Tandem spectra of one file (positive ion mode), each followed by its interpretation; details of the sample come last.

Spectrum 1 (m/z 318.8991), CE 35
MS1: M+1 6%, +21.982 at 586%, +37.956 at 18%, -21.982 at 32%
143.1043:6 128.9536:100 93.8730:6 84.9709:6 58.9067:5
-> Reads as inorganic or metal-containing ion. Estimated probability 0.65. Elutes at 18 s.

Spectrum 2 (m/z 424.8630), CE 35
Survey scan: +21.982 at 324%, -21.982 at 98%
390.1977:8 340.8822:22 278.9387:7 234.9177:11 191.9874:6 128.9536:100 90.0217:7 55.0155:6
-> Reads as inorganic or metal-containing ion. Estimated probability 0.80. Elutes at 21 s.

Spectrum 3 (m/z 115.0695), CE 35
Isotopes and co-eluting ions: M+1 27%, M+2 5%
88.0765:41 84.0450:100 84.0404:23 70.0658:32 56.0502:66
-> Best ion formula, uncertain: C4H8N3O+. The selected precursor is its M+1 isotope peak. Elutes at 228 s.

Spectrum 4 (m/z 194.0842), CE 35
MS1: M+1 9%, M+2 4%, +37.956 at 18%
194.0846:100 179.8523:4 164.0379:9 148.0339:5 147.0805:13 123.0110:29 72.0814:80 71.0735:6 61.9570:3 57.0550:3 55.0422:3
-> Best ion formula, uncertain: C7H16NO3S+. Estimated probability 0.77. Elutes at 469 s.

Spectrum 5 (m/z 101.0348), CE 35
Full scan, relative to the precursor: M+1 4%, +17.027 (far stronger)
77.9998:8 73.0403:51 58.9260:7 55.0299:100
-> Losses from the precursor: CO to 73.0403, CH2O2 to 55.0299. Best ion formula, uncertain: C3H5N2O2+. Another ion of the same compound would help confirm this. Estimated probability 0.89. Elutes at 479 s.

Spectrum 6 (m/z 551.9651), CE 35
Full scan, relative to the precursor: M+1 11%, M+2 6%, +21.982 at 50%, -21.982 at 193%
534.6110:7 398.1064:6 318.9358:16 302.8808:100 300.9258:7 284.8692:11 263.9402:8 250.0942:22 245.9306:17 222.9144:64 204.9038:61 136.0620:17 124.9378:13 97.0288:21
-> Reads as inorganic or metal-containing ion. Estimated probability 0.80. Elutes at 565 s.

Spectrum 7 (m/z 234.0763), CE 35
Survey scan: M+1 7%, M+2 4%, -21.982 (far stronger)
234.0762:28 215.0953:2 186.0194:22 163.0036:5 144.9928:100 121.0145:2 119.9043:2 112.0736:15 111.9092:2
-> Fragments: 163.0036 C3H8NaO4S+, 144.9928 C3H6NaO3S+, 112.0736 C4H11NNaO+. [M+Na]+ of C7H17NO4S; best candidate, uncertain: C[N+](C)(CCO)CCCS(=O)(=O)[O-]. Class: Organic sulfonic acids and derivatives. Estimated probability 0.52. Elutes at 855 s.
Structure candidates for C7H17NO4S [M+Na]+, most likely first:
  0.52 C[N+](C)(CCO)CCCS(=O)(=O)[O-]
  0.48 something else

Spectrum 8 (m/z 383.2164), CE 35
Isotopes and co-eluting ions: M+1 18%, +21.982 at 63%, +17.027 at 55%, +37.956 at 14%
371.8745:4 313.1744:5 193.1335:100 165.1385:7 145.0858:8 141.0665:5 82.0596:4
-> By mass alone: 165.1385 C10H17N2+. Formula candidates: C19H31N2O6+ 0.79. Top candidate: [M+H]+ of C19H30N2O6. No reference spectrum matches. Elutes at 865 s.

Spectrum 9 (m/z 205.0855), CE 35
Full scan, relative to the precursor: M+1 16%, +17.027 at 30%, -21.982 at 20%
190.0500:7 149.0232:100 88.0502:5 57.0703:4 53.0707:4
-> Losses from the precursor: C4H8 to 149.0232. Ion formula C12H13O3+; adduct and structure open. Estimated probability 1.00. Elutes at 1015 s.
Structure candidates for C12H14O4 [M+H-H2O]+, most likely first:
  0.27 Diethyl phthalate, CCOC(=O)c1ccccc1C(=O)OCC
  0.08 Monobutyl phthalate, CCCCOC(=O)c1ccccc1C(=O)O
  0.65 something else

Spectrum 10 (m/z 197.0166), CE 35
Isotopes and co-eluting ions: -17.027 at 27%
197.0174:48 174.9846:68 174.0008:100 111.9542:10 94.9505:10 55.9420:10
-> Reads as inorganic or metal-containing ion. Estimated probability 0.65. Elutes at 1310 s.

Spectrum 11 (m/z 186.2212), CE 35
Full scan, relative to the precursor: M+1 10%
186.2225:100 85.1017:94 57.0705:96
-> Ion formula C12H28N+; adduct and structure open. Class: Organonitrogen compounds. A better scan would help confirm this. Estimated probability 0.98. Elutes at 1468 s.

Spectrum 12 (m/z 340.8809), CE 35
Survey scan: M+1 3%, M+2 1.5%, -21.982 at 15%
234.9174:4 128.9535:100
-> Reads as inorganic or metal-containing ion. Estimated probability 0.65. Elutes at 1506 s.

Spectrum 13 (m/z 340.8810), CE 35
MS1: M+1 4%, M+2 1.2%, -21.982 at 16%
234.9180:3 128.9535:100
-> Reads as inorganic or metal-containing ion. Estimated probability 0.65. Elutes at 1533 s.

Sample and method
Sample origin: Mus musculus
Mass spectrometer: Thermo Q Exactive Orbitrap
Sample: material: placenta; method: HILIC, polarity switching, 13C-glucose tracing; genotype: wild type; chromatography: HILIC; SeQuant ZIC-HILIC (150 x 2.1mm,5um)
Project: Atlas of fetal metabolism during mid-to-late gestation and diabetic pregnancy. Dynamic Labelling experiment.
